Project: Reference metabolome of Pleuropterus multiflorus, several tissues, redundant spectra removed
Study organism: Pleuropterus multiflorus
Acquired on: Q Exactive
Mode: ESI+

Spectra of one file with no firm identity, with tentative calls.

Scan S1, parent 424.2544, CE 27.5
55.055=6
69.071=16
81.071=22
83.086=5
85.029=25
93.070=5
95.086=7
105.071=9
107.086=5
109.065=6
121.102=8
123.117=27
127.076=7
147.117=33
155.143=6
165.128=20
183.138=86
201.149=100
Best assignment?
Ion C19H38NO9+, likely [M+NH4]+ of C19H34O9; structure open.
Peak formulas, by exact mass: 55.055 C4H7+ | 69.071 C5H9+ | 81.071 C6H9+ | 83.086 C6H11+ | 85.029 C4H5O2+ | 93.070 C7H9+ | 95.086 C7H11+ | 105.071 C8H9+ | 107.086 C8H11+ | 109.065 C7H9O+ | 121.102 C9H13+ | 123.117 C9H15+ | 127.076 C7H11O2+ | 147.117 C11H15+ | 155.143 C10H19O+ | 165.128 C11H17O+ | 183.138 C11H19O2+ | 201.149 C11H21O3+

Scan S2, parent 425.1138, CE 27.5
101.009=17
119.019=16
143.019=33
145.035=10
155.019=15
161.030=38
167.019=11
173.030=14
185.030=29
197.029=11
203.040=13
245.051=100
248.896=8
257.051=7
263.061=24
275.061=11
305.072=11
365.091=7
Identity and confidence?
Neutral losses: C6H10O5 to 263.061, C6H12O6 to 245.051, C12H20O10 to 101.009.

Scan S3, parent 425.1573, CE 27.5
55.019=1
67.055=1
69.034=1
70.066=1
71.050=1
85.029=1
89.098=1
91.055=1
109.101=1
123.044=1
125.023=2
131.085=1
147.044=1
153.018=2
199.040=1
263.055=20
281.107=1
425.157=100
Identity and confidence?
Small ions: 125.023 C6H5O3+, 123.044 C7H7O2+, 85.029 C4H5O2+, 69.034 C4H5O+, 55.019 C3H3O+. Formula candidates: C22H26NaO7+ (85% of fragment height).

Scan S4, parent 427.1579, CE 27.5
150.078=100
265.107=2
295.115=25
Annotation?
Tentatively CC(O)C(NC(=O)N(C)c1ncnc2c1ncn2C1OC(CO)C(O)C1O)C(=O)O (C16H22N6O8, [M+H]+).
Candidates for C16H22N6O8 [M+H]+, with the chance of each: CC(O)C(NC(=O)N(C)c1ncnc2c1ncn2C1OC(CO)C(O)C1O)C(=O)O, p=0.51 | not listed, p=0.49
Peak formulas, by exact mass: 150.078 C6H8N5+ | 295.115 C11H15N6O4+

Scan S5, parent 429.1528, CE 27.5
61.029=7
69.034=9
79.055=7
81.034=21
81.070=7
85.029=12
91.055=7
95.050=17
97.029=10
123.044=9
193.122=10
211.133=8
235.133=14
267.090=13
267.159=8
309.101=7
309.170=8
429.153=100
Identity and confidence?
Small ions: 123.044 C7H7O2+, 97.029 C5H5O2+, 95.050 C6H7O+, 91.055 C7H7+, 85.029 C4H5O2+, 81.070 C6H9+, 81.034 C5H5O+, 79.055 C6H7+, 69.034 C4H5O+. Often a marker: 91.055 (benzyl or tropylium); isomers are possible.

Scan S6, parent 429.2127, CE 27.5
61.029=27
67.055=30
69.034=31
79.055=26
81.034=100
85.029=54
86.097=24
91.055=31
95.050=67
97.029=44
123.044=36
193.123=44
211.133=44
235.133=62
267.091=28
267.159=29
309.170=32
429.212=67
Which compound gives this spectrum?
Neutral losses: C6H10O5 to 267.159. Small ions: 123.044 C7H7O2+, 97.029 C5H5O2+, 95.050 C6H7O+, 91.055 C7H7+, 86.097 C5H12N+, 85.029 C4H5O2+, 81.034 C5H5O+, 79.055 C6H7+. Often a marker: 91.055 (benzyl or tropylium), 86.097 (leucine or isoleucine immonium); isomers are possible.

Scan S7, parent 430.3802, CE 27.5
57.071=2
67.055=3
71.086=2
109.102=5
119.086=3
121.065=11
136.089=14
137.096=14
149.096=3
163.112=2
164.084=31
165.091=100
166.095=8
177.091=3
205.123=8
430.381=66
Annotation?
Small ions: 137.096 C9H13O+, 121.065 C8H9O+, 109.102 C8H13+. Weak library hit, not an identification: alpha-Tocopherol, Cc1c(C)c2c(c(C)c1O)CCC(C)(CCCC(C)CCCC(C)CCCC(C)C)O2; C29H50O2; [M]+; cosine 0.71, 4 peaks.

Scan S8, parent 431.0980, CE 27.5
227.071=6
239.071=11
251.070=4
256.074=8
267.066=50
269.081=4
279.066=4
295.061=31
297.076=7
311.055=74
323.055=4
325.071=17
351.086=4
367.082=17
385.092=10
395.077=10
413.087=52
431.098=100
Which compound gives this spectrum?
Ion C21H19O10+, likely [M+H]+ of C21H18O10; structure open.
Peak formulas, by exact mass: 227.071 C14H11O3+ | 239.071 C15H11O3+ | 251.070 C16H11O3+ | 256.074 C15H12O4+• | 267.066 C16H11O4+ | 269.081 C16H13O4+ | 279.066 C17H11O4+ | 295.061 C17H11O5+ | 297.076 C17H13O5+ | 311.055 C17H11O6+ | 323.055 C18H11O6+ | 325.071 C18H13O6+ | 351.086 C20H15O6+ | 367.082 C20H15O7+ | 385.092 C20H17O8+ | 395.077 C21H15O8+ | 413.087 C21H17O9+ | 431.098 precursor
